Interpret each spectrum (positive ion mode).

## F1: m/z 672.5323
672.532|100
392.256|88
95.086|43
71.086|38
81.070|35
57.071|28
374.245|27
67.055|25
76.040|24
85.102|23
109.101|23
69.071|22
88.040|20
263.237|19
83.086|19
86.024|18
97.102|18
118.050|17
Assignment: By mass alone: 118.050 C4H8NO3+, 109.101 C8H13+, 97.102 C7H13+, 95.086 C7H11+, 88.040 C3H6NO2+, 86.024 C3H4NO2+, 85.102 C6H13+, 83.086 C6H11+, 81.070 C6H9+, 76.040 C2H6NO2+. No formula scored well. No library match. RT = 16.0 min

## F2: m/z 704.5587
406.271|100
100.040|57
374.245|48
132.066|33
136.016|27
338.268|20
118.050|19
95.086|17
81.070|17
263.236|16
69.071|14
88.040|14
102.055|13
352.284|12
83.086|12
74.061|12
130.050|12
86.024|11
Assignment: By mass alone: 132.066 C5H10NO3+, 130.050 C5H8NO3+, 118.050 C4H8NO3+, 102.055 C4H8NO2+, 100.040 C4H6NO2+, 95.086 C7H11+, 88.040 C3H6NO2+, 86.024 C3H4NO2+, 83.086 C6H11+, 81.070 C6H9+, 74.061 C3H8NO+, 69.071 C5H9+. Ranked ion formulas (unconfirmed): C41H74N3O6+ (score 0.15, explains 91%). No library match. RT = 16.0 min

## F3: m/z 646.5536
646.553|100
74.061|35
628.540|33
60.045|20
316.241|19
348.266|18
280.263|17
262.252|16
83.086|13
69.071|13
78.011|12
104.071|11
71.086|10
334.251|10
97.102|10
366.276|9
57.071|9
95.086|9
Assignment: By mass alone: 104.071 C4H10NO2+, 97.102 C7H13+, 95.086 C7H11+, 83.086 C6H11+, 74.061 C3H8NO+. No formula scored well. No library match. RT = 16.1 min

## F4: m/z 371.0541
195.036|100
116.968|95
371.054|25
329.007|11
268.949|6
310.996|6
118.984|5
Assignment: Likely metal adduct ion. Estimated probability 0.78. RT = 16.1 min

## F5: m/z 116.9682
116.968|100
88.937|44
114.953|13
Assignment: Likely inorganic or metal-containing ion. Estimated probability 0.80. RT = 16.1 min

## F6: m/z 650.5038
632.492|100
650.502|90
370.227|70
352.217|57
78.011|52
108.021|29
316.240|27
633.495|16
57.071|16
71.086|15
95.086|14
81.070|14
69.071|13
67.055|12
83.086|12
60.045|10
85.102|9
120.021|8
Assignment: By mass alone: 95.086 C7H11+, 85.102 C6H13+, 83.086 C6H11+, 81.070 C6H9+, 71.086 C5H11+, 69.071 C5H9+. No formula scored well. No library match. RT = 16.1 min

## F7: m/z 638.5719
341.305|100
337.273|82
603.534|71
95.086|54 <C7H11+>
81.071|47 <C6H9+>
339.288|43
71.086|37 <C5H11+>
67.055|36 <C5H7+>
69.071|35 <C5H9+>
83.086|31 <C6H11+>
57.071|30 <C4H9+>
109.101|29 <C8H13+>
85.102|26 <C6H13+>
97.102|21 <C7H13+>
92.022|17
58.066|16
600.530|16
619.695|14
Assignment: The ion is C39H76NO5+. Estimated probability 1.00. RT = 16.1 min

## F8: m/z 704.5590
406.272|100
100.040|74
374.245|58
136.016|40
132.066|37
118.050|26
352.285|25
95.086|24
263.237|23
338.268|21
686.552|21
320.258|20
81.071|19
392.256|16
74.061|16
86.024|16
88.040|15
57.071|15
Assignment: By mass alone: 132.066 C5H10NO3+, 118.050 C4H8NO3+, 100.040 C4H6NO2+, 95.086 C7H11+, 88.040 C3H6NO2+, 86.024 C3H4NO2+, 81.071 C6H9+, 74.061 C3H8NO+. No formula scored well. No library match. RT = 16.2 min

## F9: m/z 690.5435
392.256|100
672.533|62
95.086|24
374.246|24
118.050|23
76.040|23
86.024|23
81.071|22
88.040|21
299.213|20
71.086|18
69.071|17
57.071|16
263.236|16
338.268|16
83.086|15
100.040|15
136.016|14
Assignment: By mass alone: 118.050 C4H8NO3+, 100.040 C4H6NO2+, 95.086 C7H11+, 88.040 C3H6NO2+, 86.024 C3H4NO2+, 83.086 C6H11+, 81.071 C6H9+, 76.040 C2H6NO2+. No formula scored well. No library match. RT = 16.2 min

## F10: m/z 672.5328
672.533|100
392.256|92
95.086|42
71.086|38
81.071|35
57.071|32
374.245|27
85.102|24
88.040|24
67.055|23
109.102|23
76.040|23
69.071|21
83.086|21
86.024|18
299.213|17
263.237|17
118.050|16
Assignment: By mass alone: 118.050 C4H8NO3+, 109.102 C8H13+, 95.086 C7H11+, 88.040 C3H6NO2+, 86.024 C3H4NO2+, 85.102 C6H13+, 83.086 C6H11+, 81.071 C6H9+, 76.040 C2H6NO2+. No formula scored well. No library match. RT = 16.2 min

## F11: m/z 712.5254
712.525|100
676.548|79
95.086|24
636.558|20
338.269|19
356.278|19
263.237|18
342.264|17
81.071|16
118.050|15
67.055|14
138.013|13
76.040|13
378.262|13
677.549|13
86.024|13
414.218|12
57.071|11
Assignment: By mass alone: 118.050 C4H8NO3+, 95.086 C7H11+, 86.024 C3H4NO2+, 81.071 C6H9+, 76.040 C2H6NO2+. No formula scored well. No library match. RT = 16.2 min

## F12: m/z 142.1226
84.081|100 <C5H10N+>
142.123|90 <C8H16NO+ (precursor)>
58.066|61 <C3H8N+>
71.061|7
72.045|5 <C3H6NO+>
Assignment: Ion C8H16NO+, likely [M+H]+ of C8H15NO; structure open. Estimated probability 0.72. RT = 16.2 min

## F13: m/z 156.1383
58.066|100 <C3H8N+>
156.138|66 <C9H18NO+ (precursor)>
98.097|63 <C6H12N+>
96.081|8 <C6H10N+>
114.953|5
92.023|5
70.066|4 <C4H8N+>
Assignment: Tentatively Triacetonamine, CC1(C)CC(=O)CC(C)(C)N1 (C9H17NO, [M+H]+). Estimated probability 0.66. RT = 16.2 min.
Chance of each structure for C9H17NO [M+H]+: Triacetonamine, CC1(C)CC(=O)CC(C)(C)N1, p=66% | none of these, p=34%

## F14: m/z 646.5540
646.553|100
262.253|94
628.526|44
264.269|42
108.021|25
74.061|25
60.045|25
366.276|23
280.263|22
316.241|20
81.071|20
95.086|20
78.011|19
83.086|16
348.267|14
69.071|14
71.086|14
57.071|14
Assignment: By mass alone: 95.086 C7H11+, 83.086 C6H11+, 81.071 C6H9+, 74.061 C3H8NO+, 71.086 C5H11+. No formula scored well. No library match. RT = 16.2 min

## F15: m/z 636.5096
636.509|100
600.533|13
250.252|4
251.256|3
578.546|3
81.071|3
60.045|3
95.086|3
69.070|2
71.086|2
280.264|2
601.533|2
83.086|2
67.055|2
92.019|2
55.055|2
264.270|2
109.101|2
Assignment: By mass alone: 109.101 C8H13+, 95.086 C7H11+, 83.086 C6H11+, 81.071 C6H9+, 71.086 C5H11+, 69.070 C5H9+, 67.055 C5H7+. No formula scored well. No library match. RT = 16.2 min

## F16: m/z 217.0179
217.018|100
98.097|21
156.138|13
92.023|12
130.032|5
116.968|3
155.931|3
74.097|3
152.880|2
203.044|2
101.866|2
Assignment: No formula scored well. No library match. RT = 16.3 min

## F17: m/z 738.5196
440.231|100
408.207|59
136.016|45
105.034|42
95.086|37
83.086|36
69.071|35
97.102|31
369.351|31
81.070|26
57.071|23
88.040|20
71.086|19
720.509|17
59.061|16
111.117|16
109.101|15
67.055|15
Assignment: By mass alone: 111.117 C8H15+, 109.101 C8H13+, 97.102 C7H13+, 95.086 C7H11+, 88.040 C3H6NO2+, 83.086 C6H11+, 81.070 C6H9+. No formula scored well. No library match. RT = 16.3 min

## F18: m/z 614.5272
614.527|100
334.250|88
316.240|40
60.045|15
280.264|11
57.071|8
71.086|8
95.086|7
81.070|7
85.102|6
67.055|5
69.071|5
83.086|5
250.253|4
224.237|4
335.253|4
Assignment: Tentative composition C38H73KNO2+. This ion alone may not settle the call. RT = 16.3 min

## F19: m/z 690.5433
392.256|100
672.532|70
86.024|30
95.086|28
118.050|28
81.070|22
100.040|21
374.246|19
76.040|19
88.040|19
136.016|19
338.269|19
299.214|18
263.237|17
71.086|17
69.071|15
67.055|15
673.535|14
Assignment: By mass alone: 118.050 C4H8NO3+, 100.040 C4H6NO2+, 95.086 C7H11+, 88.040 C3H6NO2+, 86.024 C3H4NO2+, 81.070 C6H9+, 76.040 C2H6NO2+. No formula scored well. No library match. RT = 16.3 min

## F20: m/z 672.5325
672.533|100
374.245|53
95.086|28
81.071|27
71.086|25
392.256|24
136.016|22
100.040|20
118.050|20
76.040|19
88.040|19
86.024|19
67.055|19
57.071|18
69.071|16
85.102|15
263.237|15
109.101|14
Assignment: By mass alone: 118.050 C4H8NO3+, 109.101 C8H13+, 100.040 C4H6NO2+, 95.086 C7H11+, 88.040 C3H6NO2+, 86.024 C3H4NO2+, 85.102 C6H13+, 81.071 C6H9+, 76.040 C2H6NO2+. No formula scored well. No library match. RT = 16.3 min

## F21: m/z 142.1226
84.081|100 <C5H10N+>
142.123|96 <C8H16NO+ (precursor)>
58.066|58 <C3H8N+>
71.061|9
72.045|6 <C3H6NO+>
92.021|4
Assignment: Ion C8H16NO+, likely [M+H]+ of C8H15NO; structure open. Estimated probability 0.72. RT = 16.3 min

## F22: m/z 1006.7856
306.279|100 <C20H36NO+>
603.535|35 <C39H71O4+>
308.295|23
282.279|16 <C18H36NO+>
95.086|10 <C7H11+>
81.071|10 <C6H9+>
310.311|8 <C20H40NO+>
307.283|7
601.521|5 <C39H69O4+>
184.073|5 <C5H15NO4P+>
109.101|5 <C8H13+>
83.086|4 <C6H11+>
604.536|4
98.060|4 <C5H8NO+>
Assignment: Tentative composition C59H109NO9P+. Estimated probability 0.56. RT = 16.4 min.
Chance of each structure for C59H108NO9P [M+H]+: CCCCCC=CCC=CCCCCCCCC(=O)NCCOP(=O)(O)OCC(COC(=O)CCCCCCCCCCCCCCCCC)OC(=O)CCCCCCCC=CCC=CCCCCC, p=7% | CCCCCC=CCC=CCCCCCCCCCC(=O)OC(COC(=O)CCCCCCCCCCCCCCC)COP(=O)(O)OCCNC(=O)CCCCCCCC=CCC=CCCCCC, p=4% | CCCCCC=CCC=CCCCCCCCCCC(=O)OCC(COP(=O)(O)OCCNC(=O)CCCCCCCC=CCC=CCCCCC)OC(=O)CCCCCCCCCCCCCCC, p=4% | none of these, p=85%

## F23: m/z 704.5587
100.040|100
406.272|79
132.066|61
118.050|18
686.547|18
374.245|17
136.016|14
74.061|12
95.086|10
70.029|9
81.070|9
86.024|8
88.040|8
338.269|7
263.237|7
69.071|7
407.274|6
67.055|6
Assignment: By mass alone: 132.066 C5H10NO3+, 118.050 C4H8NO3+, 100.040 C4H6NO2+, 95.086 C7H11+, 88.040 C3H6NO2+, 86.024 C3H4NO2+, 81.070 C6H9+, 67.055 C5H7+. Ranked ion formulas (unconfirmed): C41H74N3O6+ (score 0.14, explains 82%). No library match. RT = 16.4 min

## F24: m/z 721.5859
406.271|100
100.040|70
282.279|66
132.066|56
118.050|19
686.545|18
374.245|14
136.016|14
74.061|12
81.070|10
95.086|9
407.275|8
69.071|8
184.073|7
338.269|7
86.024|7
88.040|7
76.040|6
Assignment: By mass alone: 132.066 C5H10NO3+, 118.050 C4H8NO3+, 100.040 C4H6NO2+, 95.086 C7H11+, 88.040 C3H6NO2+, 86.024 C3H4NO2+, 81.070 C6H9+, 76.040 C2H6NO2+. No formula scored well. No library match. RT = 16.4 min

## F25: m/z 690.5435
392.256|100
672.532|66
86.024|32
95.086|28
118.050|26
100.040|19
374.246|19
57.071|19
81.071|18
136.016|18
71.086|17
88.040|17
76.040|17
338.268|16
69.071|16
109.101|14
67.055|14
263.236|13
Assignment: By mass alone: 118.050 C4H8NO3+, 109.101 C8H13+, 100.040 C4H6NO2+, 95.086 C7H11+, 88.040 C3H6NO2+, 86.024 C3H4NO2+, 81.071 C6H9+, 76.040 C2H6NO2+. No formula scored well. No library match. RT = 16.5 min

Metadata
Species: Homo sapiens
Acquired on: Q-Exactive MS
Study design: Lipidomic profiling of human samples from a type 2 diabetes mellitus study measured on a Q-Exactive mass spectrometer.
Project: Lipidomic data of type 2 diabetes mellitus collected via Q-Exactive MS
Tags: metabolomics
Accession: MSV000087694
